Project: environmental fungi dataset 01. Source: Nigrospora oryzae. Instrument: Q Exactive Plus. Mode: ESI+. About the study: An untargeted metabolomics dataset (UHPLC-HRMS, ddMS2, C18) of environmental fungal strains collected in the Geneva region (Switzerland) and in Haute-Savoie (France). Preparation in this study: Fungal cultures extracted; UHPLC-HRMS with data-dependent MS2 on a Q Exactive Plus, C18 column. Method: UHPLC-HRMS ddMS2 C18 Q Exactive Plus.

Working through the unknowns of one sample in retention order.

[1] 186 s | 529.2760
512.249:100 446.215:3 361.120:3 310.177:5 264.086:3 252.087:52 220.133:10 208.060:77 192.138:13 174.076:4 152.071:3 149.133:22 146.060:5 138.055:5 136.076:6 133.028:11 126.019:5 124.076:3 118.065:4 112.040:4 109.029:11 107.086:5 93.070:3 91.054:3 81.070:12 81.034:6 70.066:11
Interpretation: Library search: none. Formula: undetermined. Small ions: 149.133 C11H17+, 146.060 C9H8NO+, 136.076 C8H10NO+, 126.019 C5H4NO3+, 109.029 C6H5O2+, 81.070 C6H9+, 81.034 C5H5O+.

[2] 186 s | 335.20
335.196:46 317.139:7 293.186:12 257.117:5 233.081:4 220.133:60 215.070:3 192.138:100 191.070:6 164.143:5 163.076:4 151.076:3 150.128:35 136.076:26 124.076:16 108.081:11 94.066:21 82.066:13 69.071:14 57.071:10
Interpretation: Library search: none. Formula: undetermined. Small ions: 150.128 C10H16N+, 124.076 C7H10NO+, 108.081 C7H10N+, 94.066 C6H8N+.

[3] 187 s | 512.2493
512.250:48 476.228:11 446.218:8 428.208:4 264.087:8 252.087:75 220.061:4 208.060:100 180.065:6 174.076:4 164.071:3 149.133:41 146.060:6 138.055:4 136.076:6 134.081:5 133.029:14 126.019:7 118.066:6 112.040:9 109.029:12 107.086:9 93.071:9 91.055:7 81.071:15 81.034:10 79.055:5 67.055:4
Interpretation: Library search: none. Formula: undetermined. Small ions: 149.133 C11H17+, 136.076 C8H10NO+, 134.081 C5H12NO3+, 126.019 C5H4NO3+, 118.066 C8H8N+, 112.040 C5H6NO2+, 109.029 C6H5O2+, 107.086 C8H11+, 91.055 C7H7+, 81.071 C6H9+, 79.055 C6H7+.

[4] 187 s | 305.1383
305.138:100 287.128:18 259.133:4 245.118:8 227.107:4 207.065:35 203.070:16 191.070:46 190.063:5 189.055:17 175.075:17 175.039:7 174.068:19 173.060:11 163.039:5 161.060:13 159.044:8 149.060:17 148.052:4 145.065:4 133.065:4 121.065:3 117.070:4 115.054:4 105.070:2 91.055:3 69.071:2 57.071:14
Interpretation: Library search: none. Formula: undetermined. Small ions: 133.065 C9H9O+, 121.065 C8H9O+, 117.070 C9H9+, 115.054 C9H7+, 91.055 C7H7+.

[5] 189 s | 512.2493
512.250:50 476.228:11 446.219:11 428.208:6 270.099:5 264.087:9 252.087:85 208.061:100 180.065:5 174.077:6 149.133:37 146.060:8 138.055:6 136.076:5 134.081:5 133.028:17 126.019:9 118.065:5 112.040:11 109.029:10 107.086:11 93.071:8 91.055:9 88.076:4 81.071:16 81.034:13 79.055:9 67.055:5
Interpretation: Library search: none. Formula: undetermined. Small ions: 174.077 C7H12NO4+, 149.133 C11H17+, 138.055 C7H8NO2+, 136.076 C8H10NO+, 134.081 C5H12NO3+, 126.019 C5H4NO3+, 118.065 C8H8N+, 112.040 C5H6NO2+, 109.029 C6H5O2+, 107.086 C8H11+, 79.055 C6H7+.

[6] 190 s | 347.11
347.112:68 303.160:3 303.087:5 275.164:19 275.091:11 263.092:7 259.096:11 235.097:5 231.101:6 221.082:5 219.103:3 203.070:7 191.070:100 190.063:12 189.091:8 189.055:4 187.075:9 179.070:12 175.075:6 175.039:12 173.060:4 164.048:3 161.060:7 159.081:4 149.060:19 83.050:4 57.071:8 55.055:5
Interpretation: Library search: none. Formula: undetermined.

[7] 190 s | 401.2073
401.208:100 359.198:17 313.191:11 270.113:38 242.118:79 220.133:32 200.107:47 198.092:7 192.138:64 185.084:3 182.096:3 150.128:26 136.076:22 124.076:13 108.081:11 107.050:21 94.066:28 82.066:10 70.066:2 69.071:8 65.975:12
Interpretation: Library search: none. Formula: undetermined. Small ions: 150.128 C10H16N+, 136.076 C8H10NO+, 124.076 C7H10NO+, 108.081 C7H10N+, 107.050 C7H7O+, 94.066 C6H8N+. Often a marker: 136.076 (tyrosine immonium); isomers are possible.

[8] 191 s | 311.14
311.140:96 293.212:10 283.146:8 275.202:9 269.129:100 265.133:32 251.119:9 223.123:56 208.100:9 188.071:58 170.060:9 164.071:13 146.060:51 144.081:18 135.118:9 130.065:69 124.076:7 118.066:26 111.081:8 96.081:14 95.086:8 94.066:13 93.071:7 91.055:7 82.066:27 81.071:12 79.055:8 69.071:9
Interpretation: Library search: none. Formula: undetermined. Small ions: 144.081 C10H10N+, 135.118 C10H15+, 130.065 C9H8N+, 124.076 C7H10NO+, 118.066 C8H8N+, 96.081 C6H10N+, 95.086 C7H11+, 94.066 C6H8N+, 82.066 C5H8N+. Often a marker: 130.065 (indole methylene); isomers are possible.

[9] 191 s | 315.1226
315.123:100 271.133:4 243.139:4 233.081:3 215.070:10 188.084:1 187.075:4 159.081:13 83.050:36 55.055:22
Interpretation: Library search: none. Formula: undetermined. Small ions: 159.081 C11H11O+.

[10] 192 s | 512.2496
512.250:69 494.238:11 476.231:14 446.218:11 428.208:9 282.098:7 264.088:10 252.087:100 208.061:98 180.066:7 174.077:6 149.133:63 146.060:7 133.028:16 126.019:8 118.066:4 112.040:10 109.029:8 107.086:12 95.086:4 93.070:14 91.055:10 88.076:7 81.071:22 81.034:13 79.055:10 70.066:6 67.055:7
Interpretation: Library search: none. Formula: undetermined. Small ions: 174.077 C7H12NO4+, 149.133 C11H17+, 126.019 C5H4NO3+, 112.040 C5H6NO2+, 109.029 C6H5O2+, 107.086 C8H11+, 93.070 C7H9+, 91.055 C7H7+, 88.076 C4H10NO+, 81.034 C5H5O+, 70.066 C4H8N+.

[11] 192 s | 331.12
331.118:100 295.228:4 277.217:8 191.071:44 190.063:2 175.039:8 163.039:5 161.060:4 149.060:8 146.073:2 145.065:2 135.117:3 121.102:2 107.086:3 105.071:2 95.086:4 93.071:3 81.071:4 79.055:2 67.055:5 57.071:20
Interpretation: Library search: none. Formula: undetermined. Small ions: 135.117 C10H15+, 107.086 C8H11+, 105.071 C8H9+, 95.086 C7H11+, 93.071 C7H9+.

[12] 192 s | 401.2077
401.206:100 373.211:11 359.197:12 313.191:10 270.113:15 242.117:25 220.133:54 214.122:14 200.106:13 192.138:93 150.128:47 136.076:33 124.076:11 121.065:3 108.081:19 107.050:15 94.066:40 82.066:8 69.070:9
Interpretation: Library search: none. Formula: undetermined. Small ions: 150.128 C10H16N+, 136.076 C8H10NO+, 124.076 C7H10NO+, 108.081 C7H10N+, 107.050 C7H7O+, 94.066 C6H8N+, 82.066 C5H8N+, 69.070 C5H9+. Often a marker: 136.076 (tyrosine immonium); isomers are possible.

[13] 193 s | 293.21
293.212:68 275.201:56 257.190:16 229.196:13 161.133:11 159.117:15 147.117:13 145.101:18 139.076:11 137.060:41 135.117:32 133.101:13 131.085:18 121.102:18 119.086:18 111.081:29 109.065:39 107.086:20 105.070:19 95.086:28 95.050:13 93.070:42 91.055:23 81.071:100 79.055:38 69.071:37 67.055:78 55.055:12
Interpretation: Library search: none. Formula: undetermined. Small ions: 161.133 C12H17+, 159.117 C12H15+, 147.117 C11H15+, 139.076 C8H11O2+, 135.117 C10H15+, 133.101 C10H13+, 131.085 C10H11+, 121.102 C9H13+, 119.086 C9H11+, 111.081 C7H11O+, 109.065 C7H9O+, 107.086 C8H11+, 105.070 C8H9+, 95.086 C7H11+, 95.050 C6H7O+, 93.070 C7H9+, 91.055 C7H7+, 81.071 C6H9+. Often a marker: 91.055 (benzyl or tropylium); isomers are possible.

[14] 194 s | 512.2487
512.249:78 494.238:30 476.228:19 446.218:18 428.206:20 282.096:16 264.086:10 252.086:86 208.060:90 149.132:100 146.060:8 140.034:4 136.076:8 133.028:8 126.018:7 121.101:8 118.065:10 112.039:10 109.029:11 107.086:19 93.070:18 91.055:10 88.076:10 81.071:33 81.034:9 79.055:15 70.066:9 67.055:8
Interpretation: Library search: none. Formula: undetermined. Small ions: 149.132 C11H17+, 136.076 C8H10NO+, 126.018 C5H4NO3+, 121.101 C9H13+, 118.065 C8H8N+, 112.039 C5H6NO2+, 109.029 C6H5O2+, 107.086 C8H11+, 93.070 C7H9+, 91.055 C7H7+, 88.076 C4H10NO+, 81.071 C6H9+, 81.034 C5H5O+, 79.055 C6H7+.

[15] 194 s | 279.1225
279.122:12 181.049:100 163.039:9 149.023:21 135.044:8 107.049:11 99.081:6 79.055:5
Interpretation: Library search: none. Formula: undetermined. Small ions: 149.023 C8H5O3+, 107.049 C7H7O+, 99.081 C6H11O+, 79.055 C6H7+. Often a marker: 149.023 (phthalate); isomers are possible.

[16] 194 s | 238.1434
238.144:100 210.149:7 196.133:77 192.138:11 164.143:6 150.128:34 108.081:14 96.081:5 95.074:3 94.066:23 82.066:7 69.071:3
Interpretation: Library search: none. Formula: undetermined. Small ions: 150.128 C10H16N+, 108.081 C7H10N+, 96.081 C6H10N+, 94.066 C6H8N+, 82.066 C5H8N+.

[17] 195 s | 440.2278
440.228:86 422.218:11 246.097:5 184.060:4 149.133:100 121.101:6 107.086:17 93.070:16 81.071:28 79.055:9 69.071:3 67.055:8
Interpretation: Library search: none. Formula: undetermined. Small ions: 149.133 C11H17+, 121.101 C9H13+, 107.086 C8H11+, 93.070 C7H9+, 81.071 C6H9+, 79.055 C6H7+.

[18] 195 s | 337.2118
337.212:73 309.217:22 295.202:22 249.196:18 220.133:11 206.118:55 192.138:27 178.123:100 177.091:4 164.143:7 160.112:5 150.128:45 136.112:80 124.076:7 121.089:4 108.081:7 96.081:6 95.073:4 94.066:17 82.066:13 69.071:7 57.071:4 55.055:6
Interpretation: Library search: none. Formula: undetermined. Small ions: 150.128 C10H16N+, 136.112 C9H14N+, 124.076 C7H10NO+, 108.081 C7H10N+, 96.081 C6H10N+, 94.066 C6H8N+, 82.066 C5H8N+.

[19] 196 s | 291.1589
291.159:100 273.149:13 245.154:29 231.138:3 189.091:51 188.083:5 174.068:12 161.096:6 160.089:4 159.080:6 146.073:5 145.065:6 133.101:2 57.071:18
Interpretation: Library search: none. Formula: undetermined.
